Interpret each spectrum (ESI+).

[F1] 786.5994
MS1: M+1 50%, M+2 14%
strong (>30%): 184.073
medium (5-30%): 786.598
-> Tentative composition C44H85NO8P+. Likely class: Glycerophospholipids. Estimated probability 0.84. Elutes at 7.9 min. CE 23.
Peak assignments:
184.073: C5H15NO4P+
786.598: C44H85NO8P+ precursor

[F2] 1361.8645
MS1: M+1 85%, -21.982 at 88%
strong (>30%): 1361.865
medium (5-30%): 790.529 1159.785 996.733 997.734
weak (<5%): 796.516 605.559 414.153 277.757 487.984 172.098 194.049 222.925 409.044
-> The ion is C68H126N2NaO23+. Likely class: Sphingolipids. This ion alone may not settle the call. Estimated probability 0.95. Elutes at 7.9 min. CE 23.
Peak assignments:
172.098: C8H14NO3+
997.734: C58H102NaO11+
1361.865: C68H126N2NaO23+ precursor

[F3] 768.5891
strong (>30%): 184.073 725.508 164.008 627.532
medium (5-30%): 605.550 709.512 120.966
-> The ion is C44H83NO7P+. This scan alone may not settle the call. The spectrum may be mixed. Elutes at 7.9 min. CE 23.

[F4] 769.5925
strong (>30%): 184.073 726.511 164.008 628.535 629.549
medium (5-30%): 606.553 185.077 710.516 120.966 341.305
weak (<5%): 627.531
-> Probably PC O-36:4, C44H82NO7P, as [M+H]+. What was isolated is the M+1 isotope of that ion. Estimated probability 0.76. The spectrum may be mixed. Elutes at 7.9 min. CE 23.

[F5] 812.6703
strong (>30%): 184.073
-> Probably SM 42:3;O2, C47H91N2O6P, as [M+H]+. What was isolated is the M+1 isotope of that ion. Estimated probability 0.87. The spectrum may be mixed. Elutes at 7.9 min. CE 23.

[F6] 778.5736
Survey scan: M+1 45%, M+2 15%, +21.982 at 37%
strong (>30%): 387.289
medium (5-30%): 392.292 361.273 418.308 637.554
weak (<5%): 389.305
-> A weak lead: PE O-40:6, C45H80NO7P, [M+H]+. Estimated probability 0.55. Elutes at 8.0 min. CE 23.
Peak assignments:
361.273: C23H37O3+
387.289: C25H39O3+
389.305: C25H41O3+
392.292: C20H43NO4P+
418.308: C22H45NO4P+
637.554: C43H73O3+

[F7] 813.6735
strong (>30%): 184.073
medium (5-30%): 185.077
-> Probably SM 42:3;O2, C47H91N2O6P, as [M+H]+. What was isolated is the M+2 isotope of that ion. Estimated probability 0.87. The spectrum may be mixed. Elutes at 8.0 min. CE 23.

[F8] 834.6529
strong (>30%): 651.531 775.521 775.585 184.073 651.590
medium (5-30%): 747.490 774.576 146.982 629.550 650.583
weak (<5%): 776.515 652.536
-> The ion is C47H91N2NaO6P+. What was isolated is the M+1 isotope of that ion. The spectrum may be mixed. Elutes at 8.0 min. CE 23.

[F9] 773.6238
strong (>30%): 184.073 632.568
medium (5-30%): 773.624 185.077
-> [M+H]+ of PC O-36:2, C44H86NO7P. What was isolated is the M+1 isotope of that ion. Estimated probability 0.92. The spectrum may be mixed. Elutes at 8.0 min. CE 23.

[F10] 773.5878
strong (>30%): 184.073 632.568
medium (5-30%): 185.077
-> The ion is C43H83NO8P+. Likely class: Glycerophospholipids. What was isolated is the M+1 isotope of that ion. Estimated probability 0.98. The spectrum may be mixed. Elutes at 8.0 min. CE 23.

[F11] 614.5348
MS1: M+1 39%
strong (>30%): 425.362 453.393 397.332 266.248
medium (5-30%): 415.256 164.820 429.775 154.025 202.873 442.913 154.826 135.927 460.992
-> Tentative composition C36H72NO6+. Likely class: Glycerolipids. Estimated probability 0.85. Elutes at 8.0 min. CE 23.
Peak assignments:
266.248: C17H32NO+
397.332: C24H45O4+
425.362: C26H49O4+
453.393: C28H53O4+

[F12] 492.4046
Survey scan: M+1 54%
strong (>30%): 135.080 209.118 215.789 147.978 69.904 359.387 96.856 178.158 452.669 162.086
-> Tentative composition C30H54NO4+. Some main peaks are unassigned, so the spectrum may be mixed. Elutes at 8.0 min. CE 23.

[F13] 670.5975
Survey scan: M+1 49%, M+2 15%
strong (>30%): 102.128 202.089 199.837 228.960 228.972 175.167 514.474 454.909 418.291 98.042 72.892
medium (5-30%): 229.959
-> Tentative composition C40H80NO6+. This scan alone may not settle the call. Some main peaks are unassigned, so the spectrum may be mixed. Elutes at 8.0 min. CE 23.

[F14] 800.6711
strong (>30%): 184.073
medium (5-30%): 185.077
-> Probably SM 41:2;O2, C46H91N2O6P, as [M+H]+. What was isolated is the M+1 isotope of that ion. Estimated probability 0.83. The spectrum may be mixed. Elutes at 8.1 min. CE 23.

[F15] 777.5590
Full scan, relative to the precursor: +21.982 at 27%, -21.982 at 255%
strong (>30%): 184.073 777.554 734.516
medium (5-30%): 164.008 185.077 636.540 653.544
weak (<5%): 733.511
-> Tentative composition C45H79NO7P+. What was isolated is the M+1 isotope of that ion. Estimated probability 0.82. Elutes at 8.1 min. CE 23.

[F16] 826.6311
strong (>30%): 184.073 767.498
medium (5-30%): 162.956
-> C47H89NO8P+; most likely C47H88NO8P as [M+H]+. No structure assigned. Likely class: Glycerophospholipids. This scan alone may not settle the call. Estimated probability 0.76. The spectrum may be mixed. Elutes at 8.1 min. CE 23.
Peak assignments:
184.073: C5H15NO4P+

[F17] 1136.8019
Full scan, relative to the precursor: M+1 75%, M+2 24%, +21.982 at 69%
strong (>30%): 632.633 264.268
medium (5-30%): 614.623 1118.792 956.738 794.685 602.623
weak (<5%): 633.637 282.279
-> C60H114NO18+; most likely C60H113NO18 as [M+H]+. No structure assigned. Likely class: Sphingolipids. Estimated probability 0.97. Elutes at 8.1 min. CE 23.
Peak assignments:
264.268: C18H34N+
282.279: C18H36NO+
632.633: C42H82NO2+
794.685: C48H92NO7+
956.738: C54H102NO12+
1118.792: C60H112NO17+ (H2O lost)
Structure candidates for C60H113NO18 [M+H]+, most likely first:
CCCCCCCCCCCCCC=CC(O)C(COC1OC(CO)C(OC2OC(CO)C(OC3OC(CO)C(O)C(O)C3O)C(O)C2O)C(O)C1O)NC(=O)CCCCCCCCCCCCCCCCCCCCCCC: 0.22
CCCCCCCCCCCCCC=CC(O)C(COC1OC(CO)C(O)C(OC2OC(CO)C(O)C(O)C2O)C1OC1OC(CO)C(O)C(O)C1O)NC(=O)CCCCCCCCCCCCCCCCCCCCCCC: 0.11
CCCCCCCCCCCCCC=CC(O)C(COC1OC(COC2OC(CO)C(OC3OC(CO)C(O)C(O)C3O)C(O)C2O)C(O)C(O)C1O)NC(=O)CCCCCCCCCCCCCCCCCCCCCCC: 0.09
iGb3Cer d18:1/24:0, CCCCCCCCCCCCCC=CC(O)C(COC1OC(CO)C(OC2OC(CO)C(O)C(OC3OC(CO)C(O)C(O)C3O)C2O)C(O)C1O)NC(=O)CCCCCCCCCCCCCCCCCCCCCCC: 0.08
not listed: 0.50

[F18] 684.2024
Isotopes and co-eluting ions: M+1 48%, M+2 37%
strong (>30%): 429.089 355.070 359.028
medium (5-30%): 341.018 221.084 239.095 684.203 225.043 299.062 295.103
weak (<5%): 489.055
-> Reads as siloxane background ion. Estimated probability 0.95. Elutes at 8.1 min. CE 23.

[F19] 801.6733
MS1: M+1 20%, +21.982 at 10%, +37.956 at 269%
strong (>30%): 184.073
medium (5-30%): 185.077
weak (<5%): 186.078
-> Probably SM 41:2;O2, C46H91N2O6P, as [M+H]+. What was isolated is the M+2 isotope of that ion. Estimated probability 0.85. Elutes at 8.1 min. CE 23.

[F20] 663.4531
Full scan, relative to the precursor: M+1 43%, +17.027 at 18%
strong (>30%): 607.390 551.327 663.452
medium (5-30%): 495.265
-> [M+H]+ of C42H63O4P, probably Tris(2,4-di-tert-butylphenyl)phosphate, CC(C)(C)c1ccc(OP(=O)(Oc2ccc(C(C)(C)C)cc2C(C)(C)C)Oc2ccc(C(C)(C)C)cc2C(C)(C)C)c(C(C)(C)C)c1. Likely class: Organic phosphoric acids and derivatives. Estimated probability 0.78. Elutes at 8.1 min. CE 23.
Peak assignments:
495.265: C30H40O4P+
551.327: C34H48O4P+
607.390: C38H56O4P+ (C4H8 lost)
663.452: C42H64O4P+ precursor
Structure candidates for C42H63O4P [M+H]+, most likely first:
Tris(2,4-di-tert-butylphenyl)phosphate, CC(C)(C)c1ccc(OP(=O)(Oc2ccc(C(C)(C)C)cc2C(C)(C)C)Oc2ccc(C(C)(C)C)cc2C(C)(C)C)c(C(C)(C)C)c1: 0.78
not listed: 0.22

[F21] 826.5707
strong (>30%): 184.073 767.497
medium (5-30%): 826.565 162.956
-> Probably PC 36:1, C44H86NO8P, as [M+K]+. This ion alone may not settle the call. Estimated probability 0.88. The spectrum may be mixed. Elutes at 8.1 min. CE 23.
Peak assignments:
162.956: C2H5KO4P+
767.497: C41H77KO8P+ (C3H9N lost)
826.565: C44H86KNO8P+ precursor

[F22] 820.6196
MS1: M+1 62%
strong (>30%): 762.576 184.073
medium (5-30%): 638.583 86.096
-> The ion is C48H87NO7P+. This scan alone may not settle the call. Elutes at 8.1 min. CE 23.

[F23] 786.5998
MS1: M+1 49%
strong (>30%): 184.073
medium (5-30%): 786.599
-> Tentative composition C44H85NO8P+. Likely class: Glycerophospholipids. Estimated probability 0.87. Elutes at 8.1 min. CE 23.
Peak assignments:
184.073: C5H15NO4P+
786.599: C44H85NO8P+ precursor

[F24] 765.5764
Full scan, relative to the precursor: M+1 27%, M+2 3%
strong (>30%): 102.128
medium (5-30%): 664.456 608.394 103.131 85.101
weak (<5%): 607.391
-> Tentative composition C43H83NaO7P+. This ion alone may not settle the call. Some main peaks are unassigned, so the spectrum may be mixed. Elutes at 8.1 min. CE 23.

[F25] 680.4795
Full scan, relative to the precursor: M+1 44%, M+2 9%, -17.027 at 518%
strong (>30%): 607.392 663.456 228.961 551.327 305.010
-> Tentatively Tris(2,4-di-tert-butylphenyl)phosphate, CC(C)(C)c1ccc(OP(=O)(Oc2ccc(C(C)(C)C)cc2C(C)(C)C)Oc2ccc(C(C)(C)C)cc2C(C)(C)C)c(C(C)(C)C)c1 (C42H63O4P, [M+NH4]+). Elutes at 8.1 min. CE 23.

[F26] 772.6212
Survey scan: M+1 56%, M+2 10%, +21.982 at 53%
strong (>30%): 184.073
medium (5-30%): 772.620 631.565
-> Probably PC O-36:2, C44H86NO7P, as [M+H]+. Estimated probability 0.90. Elutes at 8.2 min. CE 23.
Peak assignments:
184.073: C5H15NO4P+
631.565: C41H75O4+
772.620: C44H87NO7P+ precursor

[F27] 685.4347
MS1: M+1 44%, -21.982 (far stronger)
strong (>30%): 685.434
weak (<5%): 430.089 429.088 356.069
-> Tentative composition C42H63NaO4P+. This ion alone may not settle the call. Elutes at 8.2 min. CE 23.

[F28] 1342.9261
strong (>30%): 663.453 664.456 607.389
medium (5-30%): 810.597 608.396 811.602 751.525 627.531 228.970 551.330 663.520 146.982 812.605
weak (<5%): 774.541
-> Tentative composition C84H130NO8P2+. This ion alone may not settle the call. Some main peaks are unassigned, so the spectrum may be mixed. Elutes at 8.2 min. CE 23.

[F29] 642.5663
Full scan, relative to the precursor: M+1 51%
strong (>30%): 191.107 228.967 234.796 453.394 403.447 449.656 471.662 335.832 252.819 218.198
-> Tentative composition C38H76NO6+. This scan alone may not settle the call. Elutes at 8.2 min. CE 23.

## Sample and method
Source: Homo sapiens
MS platform: Thermo Orbitrap Exploris 240
Time: 48 hours post infection
Strain: HFF-hTERT fibroblasts
Treatment: mock infection
Material: cultured fibroblast cells
Run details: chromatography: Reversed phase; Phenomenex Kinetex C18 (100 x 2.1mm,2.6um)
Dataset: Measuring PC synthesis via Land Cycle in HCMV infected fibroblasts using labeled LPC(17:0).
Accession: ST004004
